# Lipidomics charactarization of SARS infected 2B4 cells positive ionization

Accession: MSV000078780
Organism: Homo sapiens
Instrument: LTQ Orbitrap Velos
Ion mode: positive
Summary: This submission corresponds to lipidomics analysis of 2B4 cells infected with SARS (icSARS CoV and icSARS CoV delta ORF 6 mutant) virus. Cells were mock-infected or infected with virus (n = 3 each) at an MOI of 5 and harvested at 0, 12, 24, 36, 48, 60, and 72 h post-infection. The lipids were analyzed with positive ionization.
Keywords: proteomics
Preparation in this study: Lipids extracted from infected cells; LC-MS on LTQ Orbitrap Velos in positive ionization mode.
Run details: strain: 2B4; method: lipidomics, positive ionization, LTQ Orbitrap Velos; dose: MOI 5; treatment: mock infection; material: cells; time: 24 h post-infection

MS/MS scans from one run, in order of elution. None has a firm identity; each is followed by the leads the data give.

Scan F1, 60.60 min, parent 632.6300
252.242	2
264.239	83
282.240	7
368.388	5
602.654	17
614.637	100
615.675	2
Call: Composition C42H82NO2+; not identified further. A better scan would help confirm this. Much of the strong signal is not assigned to this ion.

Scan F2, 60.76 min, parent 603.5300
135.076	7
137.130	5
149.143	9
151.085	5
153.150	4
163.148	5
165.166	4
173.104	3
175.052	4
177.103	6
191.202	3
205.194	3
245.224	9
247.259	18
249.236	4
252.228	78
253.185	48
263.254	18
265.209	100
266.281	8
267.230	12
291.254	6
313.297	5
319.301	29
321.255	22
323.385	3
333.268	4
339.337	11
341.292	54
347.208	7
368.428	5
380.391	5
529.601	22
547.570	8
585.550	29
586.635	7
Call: Composition C39H71O4+; not identified further. A better scan would help confirm this.

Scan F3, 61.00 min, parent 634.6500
95.085	3
97.101	3
109.101	2
252.267	4
253.271	4
264.268	34	C18H34N+
265.271	34
266.284	100	C18H36N+
268.299	3
282.278	6	C18H36NO+
283.281	6
284.294	13	C18H38NO+
293.302	2
368.387	36	C24H50NO+
616.636	38	C42H82NO+ (H2O lost)
634.647	6	C42H84NO2+ (precursor)
Call: Composition C42H84NO2+; not identified further. Confidence 1.00.
Candidates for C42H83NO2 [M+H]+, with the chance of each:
- N-[(E,2S,3R)-3-hydroxyoctadec-4-en-2-yl]tetracosanamide, CCCCCCCCCCCCCC=CC(O)C(C)NC(=O)CCCCCCCCCCCCCCCCCCCCCCC, p=30%
- none of these, p=70%

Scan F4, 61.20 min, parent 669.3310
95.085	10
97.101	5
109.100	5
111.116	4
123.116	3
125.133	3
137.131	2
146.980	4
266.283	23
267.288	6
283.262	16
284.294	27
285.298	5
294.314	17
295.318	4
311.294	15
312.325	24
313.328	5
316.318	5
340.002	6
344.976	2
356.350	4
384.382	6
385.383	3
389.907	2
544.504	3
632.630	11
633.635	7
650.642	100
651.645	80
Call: By mass alone: 109.100 C8H13+, 95.085 C7H11+.

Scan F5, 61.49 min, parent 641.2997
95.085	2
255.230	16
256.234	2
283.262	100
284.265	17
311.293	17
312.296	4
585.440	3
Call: Formula candidates: C28H49O16+ 0.66. Top candidate: [M+H]+ of C28H48O16. Assuming C28H49O16+: fragment formulas: 311.293 C20H39O2+, 283.262 C18H35O2+, 255.230 C16H31O2+.

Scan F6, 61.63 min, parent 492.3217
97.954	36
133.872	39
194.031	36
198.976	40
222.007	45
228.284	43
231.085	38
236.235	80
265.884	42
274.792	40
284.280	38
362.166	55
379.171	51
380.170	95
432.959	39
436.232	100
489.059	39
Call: Ion formula probably C28H47NO4P+. Another ion of the same compound would help confirm this.

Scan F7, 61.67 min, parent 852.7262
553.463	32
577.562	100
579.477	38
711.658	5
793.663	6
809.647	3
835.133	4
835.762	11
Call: Composition C51H98NO8+; not identified further. A better scan would help confirm this.

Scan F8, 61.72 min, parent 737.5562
95.085	8	C7H11+
123.027	4
125.001	5
135.043	4	C8H7O2+
155.009	20	C3H8O5P+
184.072	100	C5H15NO4P+
185.076	35
186.078	21
192.182	5
211.037	7
223.814	4
268.289	4
306.243	5
311.237	5	C22H31O+
650.249	5
651.600	4
665.970	4
681.538	10
696.806	5
Call: Likely the lipid SM 37:5;O2 (C42H77N2O6P, [M+H]+). Confidence 0.75.

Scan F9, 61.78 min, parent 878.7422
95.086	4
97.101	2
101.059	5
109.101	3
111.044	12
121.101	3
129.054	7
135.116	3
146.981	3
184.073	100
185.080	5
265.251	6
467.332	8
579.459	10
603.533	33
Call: By mass alone: 129.054 C6H9O3+, 111.044 C6H7O2+, 101.059 C5H9O2+.

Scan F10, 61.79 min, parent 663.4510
95.085	2
294.315	3
312.325	4
327.076	2
368.387	7
369.389	2
383.139	15	C22H24O4P+
439.202	59	C26H32O4P+
495.264	100	C30H40O4P+
551.327	17	C34H48O4P+
607.390	2
Call: [M+H]+ of C42H63O4P; probably Tris(2,4-di-tert-butylphenyl)phosphate, CC(C)(C)c1ccc(OP(=O)(Oc2ccc(C(C)(C)C)cc2C(C)(C)C)Oc2ccc(C(C)(C)C)cc2C(C)(C)C)c(C(C)(C)C)c1 or a near isomer. Confidence 0.82.
Candidates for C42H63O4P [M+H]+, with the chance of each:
- Tris(2,4-di-tert-butylphenyl)phosphate, CC(C)(C)c1ccc(OP(=O)(Oc2ccc(C(C)(C)C)cc2C(C)(C)C)Oc2ccc(C(C)(C)C)cc2C(C)(C)C)c(C(C)(C)C)c1, p=43%
- tris(3,5-ditert-butylphenyl) phosphate, CC(C)(C)c1cc(OP(=O)(Oc2cc(C(C)(C)C)cc(C(C)(C)C)c2)Oc2cc(C(C)(C)C)cc(C(C)(C)C)c2)cc(C(C)(C)C)c1, p=3%
- none of these, p=54%

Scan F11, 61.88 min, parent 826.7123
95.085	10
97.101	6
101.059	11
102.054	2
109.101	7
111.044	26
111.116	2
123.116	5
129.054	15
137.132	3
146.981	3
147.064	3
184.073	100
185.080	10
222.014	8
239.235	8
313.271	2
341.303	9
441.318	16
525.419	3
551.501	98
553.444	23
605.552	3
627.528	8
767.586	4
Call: By mass alone: 129.054 C6H9O3+, 111.044 C6H7O2+, 109.101 C8H13+, 101.059 C5H9O2+, 97.101 C7H13+, 95.085 C7H11+.

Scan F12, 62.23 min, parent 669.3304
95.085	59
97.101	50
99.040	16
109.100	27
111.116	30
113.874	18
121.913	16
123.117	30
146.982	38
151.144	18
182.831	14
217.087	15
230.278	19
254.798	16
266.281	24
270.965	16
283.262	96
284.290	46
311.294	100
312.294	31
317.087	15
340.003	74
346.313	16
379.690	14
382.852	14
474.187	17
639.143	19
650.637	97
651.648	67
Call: Ion formula probably C30H53O16+.

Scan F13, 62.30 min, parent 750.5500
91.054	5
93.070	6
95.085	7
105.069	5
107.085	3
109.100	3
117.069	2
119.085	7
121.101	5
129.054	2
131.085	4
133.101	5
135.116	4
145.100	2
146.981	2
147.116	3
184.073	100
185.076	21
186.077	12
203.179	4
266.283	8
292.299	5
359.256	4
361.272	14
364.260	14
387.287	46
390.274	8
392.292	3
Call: By mass alone: 133.101 C10H13+, 119.085 C9H11+, 95.085 C7H11+, 93.070 C7H9+.

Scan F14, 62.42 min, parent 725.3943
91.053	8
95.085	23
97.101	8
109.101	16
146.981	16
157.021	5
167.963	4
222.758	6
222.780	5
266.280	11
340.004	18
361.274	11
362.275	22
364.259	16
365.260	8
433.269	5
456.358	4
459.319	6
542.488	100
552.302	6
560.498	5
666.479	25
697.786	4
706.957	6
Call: By mass alone: 109.101 C8H13+, 97.101 C7H13+, 95.085 C7H11+, 91.053 C7H7+.

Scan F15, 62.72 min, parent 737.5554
155.010	22	C3H8O5P+
184.073	100	C5H15NO4P+
185.076	42
186.077	26
190.822	5
190.826	5
214.785	6
227.817	5
262.209	6
285.868	6
303.952	5
378.266	6
602.581	5
Call: Likely the lipid SM 37:5;O2 (C42H77N2O6P, [M+H]+). Confidence 0.75.

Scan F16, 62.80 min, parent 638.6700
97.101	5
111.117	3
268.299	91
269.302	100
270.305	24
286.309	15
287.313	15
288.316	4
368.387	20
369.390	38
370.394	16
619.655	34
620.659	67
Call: Likely inorganic or metal-containing ion. A better scan would help confirm this. Confidence 0.75.
